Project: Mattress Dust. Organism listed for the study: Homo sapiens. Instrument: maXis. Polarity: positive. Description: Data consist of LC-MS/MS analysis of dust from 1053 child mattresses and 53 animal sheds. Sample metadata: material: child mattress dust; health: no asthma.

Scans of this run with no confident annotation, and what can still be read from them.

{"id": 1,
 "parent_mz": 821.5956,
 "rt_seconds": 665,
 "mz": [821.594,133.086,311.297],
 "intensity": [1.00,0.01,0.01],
 "annotation": ["precursor","","C20H39O2+"]}
ID: [M+Na]+ of C42H86O13; a weak lead is CCCCCCCCCCCCCCCCCCOCCOCCOCCOCCOCCOCCOCCOCCOCCOCCOCCOCCO or something close to it. Another ion of the same compound would help confirm this.

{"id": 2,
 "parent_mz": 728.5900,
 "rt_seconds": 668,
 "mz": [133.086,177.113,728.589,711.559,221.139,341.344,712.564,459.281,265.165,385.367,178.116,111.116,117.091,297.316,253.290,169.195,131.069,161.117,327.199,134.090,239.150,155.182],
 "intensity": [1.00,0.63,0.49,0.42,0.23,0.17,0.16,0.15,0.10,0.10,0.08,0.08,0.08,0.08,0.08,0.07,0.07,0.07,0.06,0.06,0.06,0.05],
 "annotation": ["","","precursor","C38H79O11+ loss of NH3","","C22H45O2+","","C20H43O11+","C12H25O6+","C24H49O3+","","C8H15+","C6H13O2+","C20H41O+","C18H37+","C12H25+","C6H11O3+","C8H17O3+","","","C10H23O6+",""]}
ID: [M+NH4]+ of C38H78O11; a weak lead is CCCCCCCCCCCCCCCCCCOCCOCCOCCOCCOCCOCCOCCOCCOCCOCCO or something close to it.
Possible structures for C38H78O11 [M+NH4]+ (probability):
CCCCCCCCCCCCCCCCCCOCCOCCOCCOCCOCCOCCOCCOCCOCCOCCO: 38%
none of these: 62%

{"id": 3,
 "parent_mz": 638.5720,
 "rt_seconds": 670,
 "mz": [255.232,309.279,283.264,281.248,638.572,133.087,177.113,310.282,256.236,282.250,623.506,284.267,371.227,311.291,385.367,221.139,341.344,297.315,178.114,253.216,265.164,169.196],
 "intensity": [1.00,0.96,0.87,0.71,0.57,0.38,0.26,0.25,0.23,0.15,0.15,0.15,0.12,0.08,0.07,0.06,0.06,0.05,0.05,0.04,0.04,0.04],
 "annotation": ["C16H31O2+","C20H37O2+","C18H35O2+","C18H33O2+","precursor","","","","","","","","","C20H39O2+","C24H49O3+","","C22H45O2+","C20H41O+","","C16H29O2+","",""]}
ID: Likely formula C39H76NO5 ([M]+, ion C39H76NO5+).
Possible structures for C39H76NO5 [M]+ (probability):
CCCCCCCCC=CCCCCCCCC(=O)OCC[N+](C)(CCO)CCOC(=O)CCCCCCCCCCCCC (in silico): 15%
none of these: 85%

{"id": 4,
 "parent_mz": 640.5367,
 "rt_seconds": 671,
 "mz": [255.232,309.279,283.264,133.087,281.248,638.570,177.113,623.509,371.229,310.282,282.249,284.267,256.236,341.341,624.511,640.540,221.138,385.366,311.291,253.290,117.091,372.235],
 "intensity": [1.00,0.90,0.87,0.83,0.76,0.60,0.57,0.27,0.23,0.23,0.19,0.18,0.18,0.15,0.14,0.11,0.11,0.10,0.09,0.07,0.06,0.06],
 "annotation": ["C16H31O2+","C20H37O2+","C18H35O2+","","C18H33O2+","","","C34H71O9+ loss of NH3","C16H35O9+","","","","","C22H45O2+","C33H70NO9+ loss of CH4","precursor","","","C20H39O2+","C18H37+","C6H13O2+",""]}
ID: [M+NH4]+ of C34H70O9; a weak lead is CCCCCCCCCCCCCCCCCCOCCOCCOCCOCCOCCOCCOCCOCCO or something close to it.
Possible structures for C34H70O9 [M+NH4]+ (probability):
CCCCCCCCCCCCCCCCCCOCCOCCOCCOCCOCCOCCOCCOCCO: 38%
none of these: 62%

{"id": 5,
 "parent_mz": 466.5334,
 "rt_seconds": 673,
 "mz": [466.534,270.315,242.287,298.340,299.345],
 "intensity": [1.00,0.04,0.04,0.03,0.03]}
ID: Composition C32H68N+; not identified further.

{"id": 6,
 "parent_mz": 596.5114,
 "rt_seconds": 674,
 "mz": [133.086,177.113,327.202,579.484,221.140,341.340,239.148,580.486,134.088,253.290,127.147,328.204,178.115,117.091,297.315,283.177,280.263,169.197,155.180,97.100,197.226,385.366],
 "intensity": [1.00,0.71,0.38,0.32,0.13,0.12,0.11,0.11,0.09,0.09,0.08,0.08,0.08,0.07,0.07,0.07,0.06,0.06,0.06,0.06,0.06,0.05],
 "annotation": ["","","C14H31O8+","C32H67O8+ loss of NH3","","","C10H23O6+","","","C18H37+","C9H19+","","","C6H13O2+","C20H41O+","C12H27O7+","C18H34NO+","C12H25+","C11H23+","C7H13+","C14H29+",""]}
ID: [M+NH4]+ of C32H66O8; a weak lead is CCCCCCCCCCCCCCCCCCOCCOCCOCCOCCOCCOCCOCCO or something close to it.
Possible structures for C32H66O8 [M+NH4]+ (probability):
CCCCCCCCCCCCCCCCCCOCCOCCOCCOCCOCCOCCOCCO: 52%
none of these: 48%

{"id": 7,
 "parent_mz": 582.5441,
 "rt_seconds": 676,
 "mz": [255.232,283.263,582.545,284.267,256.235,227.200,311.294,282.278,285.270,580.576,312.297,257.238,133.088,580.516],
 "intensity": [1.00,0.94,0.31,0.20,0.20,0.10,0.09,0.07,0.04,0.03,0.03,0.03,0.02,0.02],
 "annotation": ["C16H31O2+","C18H35O2+","precursor","","","C14H27O2+","C20H39O2+","C18H36NO+","","","","","",""]}
ID: Best ion formula, uncertain: C36H72NO4+.

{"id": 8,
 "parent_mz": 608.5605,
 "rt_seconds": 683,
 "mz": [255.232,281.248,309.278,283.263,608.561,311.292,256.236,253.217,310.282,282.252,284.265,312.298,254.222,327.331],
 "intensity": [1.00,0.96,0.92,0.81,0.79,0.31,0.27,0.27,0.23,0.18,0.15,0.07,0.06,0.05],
 "annotation": ["C16H31O2+","C18H33O2+","C20H37O2+","C18H35O2+","precursor","C20H39O2+","","C16H29O2+","","","","","",""]}
ID: Best ion formula, uncertain: C38H74NO4+.
Possible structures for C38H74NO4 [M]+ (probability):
CCCCCCCCC=CCCCCCCCC(=O)OCC[N+](C)(C)CCOC(=O)CCCCCCCCCCCCC (in silico): 20%
none of these: 80%

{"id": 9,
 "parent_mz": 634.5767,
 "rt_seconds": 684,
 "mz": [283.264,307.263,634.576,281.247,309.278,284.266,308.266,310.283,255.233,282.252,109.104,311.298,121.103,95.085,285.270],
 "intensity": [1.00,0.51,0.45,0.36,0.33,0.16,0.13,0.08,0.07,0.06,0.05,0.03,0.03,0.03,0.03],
 "annotation": ["C18H35O2+","C20H35O2+","precursor","C18H33O2+","C20H37O2+","","","","C16H31O2+","","","","","",""]}
ID: Likely formula C40H76NO4 ([M]+, ion C40H76NO4+).
Possible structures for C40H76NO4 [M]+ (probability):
CCCCCC=CCC=CCCCCCCCC(=O)OCC[N+](C)(C)CCOC(=O)CCCCCCCCCCCCCCC (in silico): 20%
none of these: 80%

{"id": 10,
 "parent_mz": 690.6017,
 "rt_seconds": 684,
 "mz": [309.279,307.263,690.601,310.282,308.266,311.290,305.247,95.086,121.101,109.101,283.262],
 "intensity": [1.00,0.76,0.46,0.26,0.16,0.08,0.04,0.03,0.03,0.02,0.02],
 "annotation": ["C20H37O2+","C20H35O2+","precursor","","","","","","","",""]}
ID: Likely formula C43H80NO5 ([M]+, ion C43H80NO5+).
Possible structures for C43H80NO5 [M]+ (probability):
CCCCCC=CCC=CCCCCCCCC(=O)OCC[N+](C)(CCO)CCOC(=O)CCCCCCCC=CCCCCCCCC: 34%
none of these: 66%

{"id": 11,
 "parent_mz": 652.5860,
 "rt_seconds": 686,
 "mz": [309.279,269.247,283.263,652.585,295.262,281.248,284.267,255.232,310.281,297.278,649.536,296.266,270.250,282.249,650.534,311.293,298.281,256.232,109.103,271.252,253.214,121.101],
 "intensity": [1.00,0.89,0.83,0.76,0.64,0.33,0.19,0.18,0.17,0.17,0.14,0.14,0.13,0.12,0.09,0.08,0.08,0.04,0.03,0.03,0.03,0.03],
 "annotation": ["C20H37O2+","C17H33O2+","C18H35O2+","precursor","C19H35O2+","C18H33O2+","","C16H31O2+","","C19H37O2+","","","","","","C20H39O2+","","","","","",""]}
ID: Best ion formula, uncertain: C40H78NO5+. Another ion of the same compound would help confirm this.

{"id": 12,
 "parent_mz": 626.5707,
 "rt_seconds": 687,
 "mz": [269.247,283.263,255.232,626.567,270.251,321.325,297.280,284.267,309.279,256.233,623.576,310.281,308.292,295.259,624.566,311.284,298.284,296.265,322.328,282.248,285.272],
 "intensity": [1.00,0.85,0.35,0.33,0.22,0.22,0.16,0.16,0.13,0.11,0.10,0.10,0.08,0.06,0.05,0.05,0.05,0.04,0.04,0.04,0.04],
 "annotation": ["C17H33O2+","C18H35O2+","C16H31O2+","precursor","","","C19H37O2+","","C20H37O2+","","","","C20H38NO+","","","","","","","",""]}
ID: Best ion formula, uncertain: C38H76NO5+. Another ion of the same compound would help confirm this.

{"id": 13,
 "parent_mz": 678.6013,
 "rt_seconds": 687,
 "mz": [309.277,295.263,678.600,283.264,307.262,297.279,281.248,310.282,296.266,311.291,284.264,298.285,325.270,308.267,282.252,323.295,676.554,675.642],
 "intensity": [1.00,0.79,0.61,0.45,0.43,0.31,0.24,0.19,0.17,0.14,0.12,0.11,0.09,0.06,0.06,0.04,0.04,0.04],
 "annotation": ["C20H37O2+","C19H35O2+","precursor","C18H35O2+","C20H35O2+","C19H37O2+","C18H33O2+","","","C20H39O2+","","","C20H37O3+","","","C21H39O2+","",""]}
ID: Best ion formula, uncertain: C42H80NO5+.
Possible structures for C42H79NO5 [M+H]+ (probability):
CCCCCCCCC=CCCCCCCCC(=O)OCCN(CCO)CCOC(=O)CCCCCCCC=CCCCCCCCC: 20%
none of these: 80%

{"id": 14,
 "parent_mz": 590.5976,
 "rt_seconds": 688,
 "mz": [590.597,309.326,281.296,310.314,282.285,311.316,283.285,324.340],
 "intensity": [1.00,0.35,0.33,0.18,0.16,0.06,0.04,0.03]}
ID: Formula candidates: C38H76N3O+ (85% of fragment height). The first would be C38H75N3O as [M+H]+. Under C38H76N3O+: fragment formulas: 324.340 C20H42N3+, 310.314 C20H40NO+, 309.326 C20H41N2+, 281.296 C18H37N2+.

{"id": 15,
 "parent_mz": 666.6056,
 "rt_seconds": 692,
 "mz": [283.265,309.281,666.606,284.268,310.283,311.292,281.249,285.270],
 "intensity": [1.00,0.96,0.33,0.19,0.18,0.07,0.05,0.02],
 "annotation": ["C18H35O2+","C20H37O2+","precursor","","","C20H39O2+","C18H33O2+",""]}
ID: Likely formula C41H80NO5 ([M]+, ion C41H80NO5+).
Possible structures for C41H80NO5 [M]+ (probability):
CCCCCCCCC=CCCCCCCCC(=O)OCC[N+](C)(CCO)CCOC(=O)CCCCCCCCCCCCCCC (in silico): 20%
none of these: 80%

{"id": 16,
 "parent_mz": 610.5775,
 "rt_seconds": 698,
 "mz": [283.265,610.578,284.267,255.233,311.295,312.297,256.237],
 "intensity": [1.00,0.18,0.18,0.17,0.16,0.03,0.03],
 "annotation": ["C18H35O2+","precursor","","C16H31O2+","C20H39O2+","",""]}
ID: Best ion formula, uncertain: C38H76NO4+.
Possible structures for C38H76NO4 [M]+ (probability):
bis(2-hexadecanoyloxyethyl)-dimethylazanium, CCCCCCCCCCCCCCCC(=O)OCC[N+](C)(C)CCOC(=O)CCCCCCCCCCCCCCC: 36%
none of these: 64%

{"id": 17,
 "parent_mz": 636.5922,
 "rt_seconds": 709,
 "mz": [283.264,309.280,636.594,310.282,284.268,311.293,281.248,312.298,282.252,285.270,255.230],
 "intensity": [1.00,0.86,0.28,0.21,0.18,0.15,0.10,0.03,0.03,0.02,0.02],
 "annotation": ["C18H35O2+","C20H37O2+","precursor","","","C20H39O2+","C18H33O2+","","","",""]}
ID: Likely formula C40H78NO4 ([M]+, ion C40H78NO4+).
Possible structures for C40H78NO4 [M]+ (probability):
CCCCCCCCC=CCCCCCCCC(=O)OCC[N+](C)(C)CCOC(=O)CCCCCCCCCCCCCCC (in silico): 21%
none of these: 79%

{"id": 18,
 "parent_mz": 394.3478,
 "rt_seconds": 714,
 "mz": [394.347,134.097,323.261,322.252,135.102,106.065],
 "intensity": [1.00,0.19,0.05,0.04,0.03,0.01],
 "annotation": ["precursor","C9H12N+","","C23H32N+ loss of C5H12","","C7H8N+"]}
ID: Likely DODPA, CC(C)(C)CC(C)(C)c1ccc(Nc2ccc(C(C)(C)CC(C)(C)C)cc2)cc1 (C28H43N, [M+H]+). Class: Benzene and substituted derivatives.
Possible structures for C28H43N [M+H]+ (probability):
DODPA, CC(C)(C)CC(C)(C)c1ccc(Nc2ccc(C(C)(C)CC(C)(C)C)cc2)cc1: 71%
CCCCCC(C)(C)c1ccc(Nc2ccc(C(C)(C)CCCCC)cc2)cc1: 12%
CCC(C)(C)C(C)(C)c1ccc(Nc2ccc(C(C)(C)C(C)(C)CC)cc2)cc1: 4%
none of these: 13%

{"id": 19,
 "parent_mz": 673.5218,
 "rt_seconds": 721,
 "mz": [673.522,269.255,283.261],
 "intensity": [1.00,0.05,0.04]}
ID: Best ion formula, uncertain: C40H74KO5+. Another ion of the same compound would help confirm this.

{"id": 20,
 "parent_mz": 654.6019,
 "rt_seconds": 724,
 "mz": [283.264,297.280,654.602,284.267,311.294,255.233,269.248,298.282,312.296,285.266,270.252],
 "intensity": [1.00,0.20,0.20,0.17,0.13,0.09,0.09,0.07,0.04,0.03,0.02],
 "annotation": ["C18H35O2+","C19H37O2+","precursor","","C20H39O2+","C16H31O2+","C17H33O2+","","","",""]}
ID: Best ion formula, uncertain: C40H80NO5+.

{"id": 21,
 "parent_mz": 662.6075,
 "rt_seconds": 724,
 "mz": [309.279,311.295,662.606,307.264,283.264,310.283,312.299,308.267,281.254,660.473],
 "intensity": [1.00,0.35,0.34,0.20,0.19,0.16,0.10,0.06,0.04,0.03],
 "annotation": ["C20H37O2+","C20H39O2+","precursor","C20H35O2+","C18H35O2+","","","","",""]}
ID: [M]+ of C42H80NO4; a weak lead is dimethyl-bis[2-[(Z)-octadec-9-enoyl]oxyethyl]azanium, CCCCCCCCC=CCCCCCCCC(=O)OCC[N+](C)(C)CCOC(=O)CCCCCCCC=CCCCCCCCC or something close to it.
Possible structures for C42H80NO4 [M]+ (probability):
dimethyl-bis[2-[(Z)-octadec-9-enoyl]oxyethyl]azanium, CCCCCCCCC=CCCCCCCCC(=O)OCC[N+](C)(C)CCOC(=O)CCCCCCCC=CCCCCCCCC: 69%
none of these: 31%

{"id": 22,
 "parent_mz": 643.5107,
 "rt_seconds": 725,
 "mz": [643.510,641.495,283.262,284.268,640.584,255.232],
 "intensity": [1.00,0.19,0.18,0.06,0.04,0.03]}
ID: Formula candidates: C37H71O8+ (86% of fragment height).
